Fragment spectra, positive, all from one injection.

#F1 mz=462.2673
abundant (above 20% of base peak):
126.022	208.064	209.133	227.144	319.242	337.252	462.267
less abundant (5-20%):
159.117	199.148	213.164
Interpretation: Best ion formula, uncertain: C26H40NO4S+. RT = 3.8 min.
Assigned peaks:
- 126.022: C2H8NO3S+
- 159.117: C12H15+
- 199.148: C15H19+
- 208.064: C7H14NO4S+
- 209.133: C16H17+
- 213.164: C16H21+
- 227.144: C16H19O+
- 319.242: C24H31+ loss of C2H9NO4S
- 337.252: C24H33O+ loss of C2H7NO3S
- 462.267: C26H40NO4S+ (precursor)

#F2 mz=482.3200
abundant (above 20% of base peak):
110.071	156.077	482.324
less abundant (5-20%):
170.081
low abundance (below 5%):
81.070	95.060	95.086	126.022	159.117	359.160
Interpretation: By mass alone: 170.081 C8H12NO3+, 156.077 C6H10N3O2+, 110.071 C5H8N3+. Often a marker: 110.071 (histidine immonium); isomers are possible. RT = 4.1 min

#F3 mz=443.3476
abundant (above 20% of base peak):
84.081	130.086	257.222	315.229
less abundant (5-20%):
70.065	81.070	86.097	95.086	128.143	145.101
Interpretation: C24H47N2O5+; most likely C24H46N2O5 as [M+H]+. No structure assigned. Class: Carboxylic acids and derivatives. This scan alone may not settle the call. RT = 4.1 min.
Assigned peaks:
- 70.065: C4H8N+
- 81.070: C6H9+
- 84.081: C5H10N+
- 86.097: C5H12N+
- 95.086: C7H11+
- 128.143: C8H18N+
- 130.086: C6H12NO2+
- 145.101: C11H13+
- 257.222: C14H29N2O2+ loss of C10H18O3
- 315.229: C16H31N2O4+ loss of C8H16O

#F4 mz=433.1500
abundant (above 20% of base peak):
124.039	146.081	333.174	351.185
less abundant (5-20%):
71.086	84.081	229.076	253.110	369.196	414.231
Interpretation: By mass alone: 146.081 C6H12NO3+, 124.039 C6H6NO2+, 84.081 C5H10N+, 71.086 C5H11+. RT = 3.8 min

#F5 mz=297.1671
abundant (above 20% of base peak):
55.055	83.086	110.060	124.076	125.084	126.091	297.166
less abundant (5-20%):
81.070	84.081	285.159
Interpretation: By mass alone: 126.091 C7H12NO+, 124.076 C7H10NO+, 84.081 C5H10N+, 83.086 C6H11+, 81.070 C6H9+, 55.055 C4H7+. RT = 3.8 min

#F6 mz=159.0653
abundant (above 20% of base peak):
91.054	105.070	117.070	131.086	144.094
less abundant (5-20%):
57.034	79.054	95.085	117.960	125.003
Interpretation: Best ion formula, uncertain: C7H11O4+. This scan alone may not settle the call. RT = 3.8 min

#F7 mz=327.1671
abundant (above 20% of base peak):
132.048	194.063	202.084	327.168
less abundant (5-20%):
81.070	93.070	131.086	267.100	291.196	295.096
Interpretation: Best ion formula, uncertain: C17H24N2NaO3+. This scan alone may not settle the call. RT = 3.9 min

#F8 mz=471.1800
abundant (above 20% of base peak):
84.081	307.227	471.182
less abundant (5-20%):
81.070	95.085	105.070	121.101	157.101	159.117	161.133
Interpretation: By mass alone: 161.133 C12H17+, 159.117 C12H15+, 157.101 C12H13+, 121.101 C9H13+, 105.070 C8H9+, 95.085 C7H11+, 84.081 C5H10N+, 81.070 C6H9+. Often a marker: 84.081 (lysine or pipecolate immonium); isomers are possible. Candidate ion formulas, none certain: C21H31N2O8S+ 0.17. RT = 3.9 min

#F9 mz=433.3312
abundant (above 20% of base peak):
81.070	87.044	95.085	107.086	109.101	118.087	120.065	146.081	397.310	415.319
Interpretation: Losses from the precursor: 2 H2O to 397.310. By mass alone: 146.081 C6H12NO3+, 120.065 C4H10NO3+, 118.087 C5H12NO2+, 109.101 C8H13+, 107.086 C8H11+, 95.085 C7H11+, 87.044 C4H7O2+, 81.070 C6H9+. RT = 4.0 min

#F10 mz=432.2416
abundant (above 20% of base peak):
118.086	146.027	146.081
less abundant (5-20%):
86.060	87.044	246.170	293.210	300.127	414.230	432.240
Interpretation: Candidate ion formulas, none certain: C21H38NO6S+ 0.89. If right, neutral C21H37NO6S, [M+H]+. Under C21H38NO6S+: assigned ions: 414.230 C21H36NO5S+, 300.127 C14H22NO4S+, 293.210 C18H29O3+, 246.170 C12H24NO4+, 146.081 C6H12NO3+, 146.027 C5H8NO2S+, 118.086 C5H12NO2+, 87.044 C4H7O2+, 86.060 C4H8NO+. RT = 4.0 min

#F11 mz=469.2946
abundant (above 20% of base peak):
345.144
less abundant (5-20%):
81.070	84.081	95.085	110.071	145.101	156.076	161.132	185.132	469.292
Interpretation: By mass alone: 161.132 C12H17+, 156.076 C6H10N3O2+, 145.101 C11H13+, 110.071 C5H8N3+, 95.085 C7H11+, 84.081 C5H10N+, 81.070 C6H9+. RT = 4.0 min

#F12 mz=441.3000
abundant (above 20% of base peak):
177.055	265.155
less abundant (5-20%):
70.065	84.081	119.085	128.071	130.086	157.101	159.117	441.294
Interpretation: By mass alone: 159.117 C12H15+, 157.101 C12H13+, 128.071 C6H10NO2+, 119.085 C9H11+, 84.081 C5H10N+, 70.065 C4H8N+. Often a marker: 84.081 (lysine or pipecolate immonium); isomers are possible. RT = 4.0 min

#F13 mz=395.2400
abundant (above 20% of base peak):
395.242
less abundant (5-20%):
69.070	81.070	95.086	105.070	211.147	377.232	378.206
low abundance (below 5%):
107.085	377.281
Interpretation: By mass alone: 107.085 C8H11+, 105.070 C8H9+, 95.086 C7H11+, 81.070 C6H9+, 69.070 C5H9+. RT = 4.1 min

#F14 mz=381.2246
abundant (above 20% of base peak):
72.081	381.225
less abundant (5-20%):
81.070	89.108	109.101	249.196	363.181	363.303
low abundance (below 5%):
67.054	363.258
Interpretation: Best ion formula, uncertain: C19H34NaO6+. This ion alone may not settle the call. RT = 4.1 min

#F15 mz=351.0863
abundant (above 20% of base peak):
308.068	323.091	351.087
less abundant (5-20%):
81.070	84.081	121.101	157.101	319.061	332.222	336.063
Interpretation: Losses from the precursor: CO to 323.091, CH4O to 319.061. By mass alone: 121.101 C9H13+, 84.081 C5H10N+, 81.070 C6H9+. Often a marker: 84.081 (lysine or pipecolate immonium); isomers are possible. RT = 3.8 min

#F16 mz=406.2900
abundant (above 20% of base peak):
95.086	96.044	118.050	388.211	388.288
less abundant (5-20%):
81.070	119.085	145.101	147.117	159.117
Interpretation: By mass alone: 159.117 C12H15+, 147.117 C11H15+, 145.101 C11H13+, 119.085 C9H11+, 118.050 C4H8NO3+, 96.044 C5H6NO+, 95.086 C7H11+, 81.070 C6H9+. RT = 3.9 min

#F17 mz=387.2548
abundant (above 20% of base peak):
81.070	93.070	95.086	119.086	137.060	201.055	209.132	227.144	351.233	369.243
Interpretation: By mass alone: 119.086 C9H11+, 95.086 C7H11+, 93.070 C7H9+, 81.070 C6H9+. RT = 3.8 min

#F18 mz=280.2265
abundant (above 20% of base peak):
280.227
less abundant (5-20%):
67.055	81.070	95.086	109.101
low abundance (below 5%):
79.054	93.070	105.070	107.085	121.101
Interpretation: The ion is C17H30NO2+. This scan alone may not settle the call. RT = 4.0 min.
Assigned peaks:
- 67.055: C5H7+
- 79.054: C6H7+
- 81.070: C6H9+ loss of C11H21NO2
- 93.070: C7H9+ loss of C10H21NO2
- 95.086: C7H11+ loss of C10H19NO2
- 105.070: C8H9+ loss of C9H21NO2
- 107.085: C8H11+ loss of C9H19NO2
- 109.101: C8H13+ loss of C9H17NO2
- 121.101: C9H13+ loss of C8H17NO2
- 280.227: C17H30NO2+ (precursor)

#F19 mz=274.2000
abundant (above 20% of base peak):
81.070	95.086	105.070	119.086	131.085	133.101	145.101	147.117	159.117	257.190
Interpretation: Best ion formula, uncertain: C14H28NO4+. RT = 4.0 min.
Assigned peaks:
- 81.070: C6H9+ loss of C8H19NO4
- 95.086: C7H11+ loss of C7H17NO4
- 105.070: C8H9+ loss of C6H19NO4
- 119.086: C9H11+ loss of C5H17NO4
- 131.085: C10H11+ loss of C4H17NO4
- 133.101: C10H13+ loss of C4H15NO4
- 145.101: C11H13+ loss of C3H15NO4
- 147.117: C11H15+ loss of C3H13NO4
- 159.117: C12H15+ loss of C2H13NO4

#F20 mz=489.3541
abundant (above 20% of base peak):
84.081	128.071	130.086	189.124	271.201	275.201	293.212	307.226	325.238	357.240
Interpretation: By mass alone: 130.086 C6H12NO2+, 84.081 C5H10N+. Often a marker: 84.081 (lysine or pipecolate immonium); isomers are possible. RT = 4.0 min

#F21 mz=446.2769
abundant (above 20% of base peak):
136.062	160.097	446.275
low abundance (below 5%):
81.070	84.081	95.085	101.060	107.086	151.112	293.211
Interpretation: By mass alone: 160.097 C7H14NO3+, 151.112 C10H15O+, 136.062 C5H6N5+, 107.086 C8H11+, 101.060 C5H9O2+, 95.085 C7H11+, 84.081 C5H10N+, 81.070 C6H9+. Often a marker: 136.062 (protonated adenine), 84.081 (lysine or pipecolate immonium); isomers are possible. RT = 4.1 min

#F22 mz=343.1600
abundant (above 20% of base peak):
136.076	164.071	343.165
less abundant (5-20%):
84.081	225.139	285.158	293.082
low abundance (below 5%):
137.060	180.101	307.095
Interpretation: By mass alone: 136.076 C8H10NO+, 84.081 C5H10N+. Often a marker: 136.076 (tyrosine immonium), 84.081 (lysine or pipecolate immonium); isomers are possible. RT = 3.9 min

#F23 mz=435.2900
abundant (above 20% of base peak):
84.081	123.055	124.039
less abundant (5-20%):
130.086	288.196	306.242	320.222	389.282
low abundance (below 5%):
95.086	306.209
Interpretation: By mass alone: 130.086 C6H12NO2+, 124.039 C6H6NO2+, 123.055 C6H7N2O+, 84.081 C5H10N+. Often a marker: 84.081 (lysine or pipecolate immonium); isomers are possible. RT = 3.8 min

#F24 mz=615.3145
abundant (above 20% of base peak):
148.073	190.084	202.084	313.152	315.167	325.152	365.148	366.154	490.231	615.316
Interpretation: [M+Na]+ of C33H44N4O6; best candidate, uncertain: Urobilinogen, CCC1=C(C)C(Cc2[nH]c(Cc3[nH]c(CC4NC(=O)C(C)=C4CC)c(C)c3CCC(=O)O)c(CCC(=O)O)c2C)NC1=O. RT = 3.9 min.
Ranked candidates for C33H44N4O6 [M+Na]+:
- Urobilinogen, CCC1=C(C)C(Cc2[nH]c(Cc3[nH]c(CC4NC(=O)C(C)=C4CC)c(C)c3CCC(=O)O)c(CCC(=O)O)c2C)NC1=O: 0.64
- CCC1=C(C)C(Cc2[nH]c(Cc3[nH]c(CC4NC(=O)C(CC)=C4C)c(C)c3CCC(=O)O)c(CCC(=O)O)c2C)NC1=O: 0.04
- something else: 0.32
Assigned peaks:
- 148.073: C7H11NNaO+
- 190.084: C9H13NNaO2+
- 202.084: C10H13NNaO2+
- 365.148: C19H22N2NaO4+
- 490.231: C26H33N3NaO5+ loss of C7H11NO
- 615.316: C33H44N4NaO6+ (precursor)

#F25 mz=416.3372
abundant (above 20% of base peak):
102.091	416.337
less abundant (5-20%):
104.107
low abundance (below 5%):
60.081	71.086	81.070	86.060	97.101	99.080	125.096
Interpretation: Best ion formula, uncertain: C23H46NO5+. RT = 4.0 min.
Assigned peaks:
- 60.081: C3H10N+
- 71.086: C5H11+
- 81.070: C6H9+
- 86.060: C4H8NO+
- 97.101: C7H13+
- 99.080: C6H11O+
- 102.091: C5H12NO+
- 104.107: C5H14NO+
- 125.096: C8H13O+
- 416.337: C23H46NO5+ (precursor)

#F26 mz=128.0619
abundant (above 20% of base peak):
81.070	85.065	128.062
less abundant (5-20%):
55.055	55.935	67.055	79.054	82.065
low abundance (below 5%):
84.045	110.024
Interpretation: Likely inorganic or metal-containing ion. This scan alone may not settle the call. RT = 4.0 min

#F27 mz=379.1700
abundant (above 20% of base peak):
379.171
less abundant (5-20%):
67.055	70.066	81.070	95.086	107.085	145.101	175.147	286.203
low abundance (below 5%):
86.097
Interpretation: Best ion formula, uncertain: C19H27N2O4S+. This scan alone may not settle the call. RT = 4.0 min.
Assigned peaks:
- 67.055: C5H7+
- 70.066: C4H8N+
- 81.070: C6H9+
- 86.097: C5H12N+
- 95.086: C7H11+
- 107.085: C8H11+
- 145.101: C11H13+
- 175.147: C13H19+
- 286.203: C18H26N2O+•
- 379.171: C19H27N2O4S+ (precursor)

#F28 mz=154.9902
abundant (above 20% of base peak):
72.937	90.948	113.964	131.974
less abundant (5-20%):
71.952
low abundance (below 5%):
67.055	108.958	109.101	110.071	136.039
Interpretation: Likely inorganic or metal-containing ion. RT = 4.0 min

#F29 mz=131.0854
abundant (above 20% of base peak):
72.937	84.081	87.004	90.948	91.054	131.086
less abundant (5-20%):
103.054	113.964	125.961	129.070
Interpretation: Losses from the precursor: C2H4 to 103.054. By mass alone: 129.070 C10H9+, 103.054 C8H7+, 91.054 C7H7+. Often a marker: 91.054 (benzyl or tropylium); isomers are possible. RT = 4.1 min

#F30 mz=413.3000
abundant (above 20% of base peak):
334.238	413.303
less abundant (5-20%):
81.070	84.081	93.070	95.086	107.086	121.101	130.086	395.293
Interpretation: Best ion formula, uncertain: C22H41N2O5+. This scan alone may not settle the call. RT = 3.9 min.
Assigned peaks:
- 81.070: C6H9+
- 84.081: C5H10N+
- 93.070: C7H9+
- 95.086: C7H11+
- 107.086: C8H11+
- 121.101: C9H13+
- 130.086: C6H12NO2+
- 334.238: C20H32NO3+ loss of C2H9NO2
- 395.293: C22H39N2O4+ loss of H2O
- 413.303: C22H41N2O5+ (precursor)

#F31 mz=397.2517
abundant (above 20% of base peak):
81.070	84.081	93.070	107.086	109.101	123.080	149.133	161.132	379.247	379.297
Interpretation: By mass alone: 161.132 C12H17+, 149.133 C11H17+, 123.080 C8H11O+, 109.101 C8H13+, 107.086 C8H11+, 93.070 C7H9+, 84.081 C5H10N+, 81.070 C6H9+. Often a marker: 84.081 (lysine or pipecolate immonium); isomers are possible. RT = 4.1 min

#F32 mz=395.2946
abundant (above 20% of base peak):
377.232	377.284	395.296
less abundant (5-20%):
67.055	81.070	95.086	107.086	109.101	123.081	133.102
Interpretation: Losses from the precursor: H2O to 377.284. By mass alone: 123.081 C8H11O+, 109.101 C8H13+, 107.086 C8H11+, 95.086 C7H11+, 81.070 C6H9+, 67.055 C5H7+. RT = 4.0 min

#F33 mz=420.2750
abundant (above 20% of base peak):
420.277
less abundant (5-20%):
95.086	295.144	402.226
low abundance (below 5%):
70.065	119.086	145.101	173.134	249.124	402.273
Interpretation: Best ion formula, uncertain: C24H38NO5+. This scan alone may not settle the call. RT = 4.0 min.
Assigned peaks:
- 70.065: C4H8N+
- 95.086: C7H11+
- 119.086: C9H11+
- 145.101: C11H13+
- 420.277: C24H38NO5+ (precursor)

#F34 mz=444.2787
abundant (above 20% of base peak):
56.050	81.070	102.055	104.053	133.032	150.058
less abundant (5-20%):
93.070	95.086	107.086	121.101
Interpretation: Candidate ion formulas, none certain: C23H42NO5S+ 0.52. Under C23H42NO5S+: main product ions: 150.058 C5H12NO2S+, 133.032 C5H9O2S+, 121.101 C9H13+, 107.086 C8H11+, 104.053 C4H10NS+, 102.055 C4H8NO2+, 95.086 C7H11+, 93.070 C7H9+, 81.070 C6H9+, 56.050 C3H6N+. RT = 3.8 min

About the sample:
Organism or sample type: Mus musculus
Acquired on: Q Exactive
Preparation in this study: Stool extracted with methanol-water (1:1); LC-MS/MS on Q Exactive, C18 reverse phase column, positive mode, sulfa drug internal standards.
Latitude and longitude as deposited: 42.06 N, 87.67 W
Strain: C57BL/6N
Treatment: MV
Material: stool
Method: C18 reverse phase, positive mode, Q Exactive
Extract: methanol-water (1:1)
Sleep: sleep deprivation
Time: pre sleep deprivation
Data set: ONR Primary - Stool
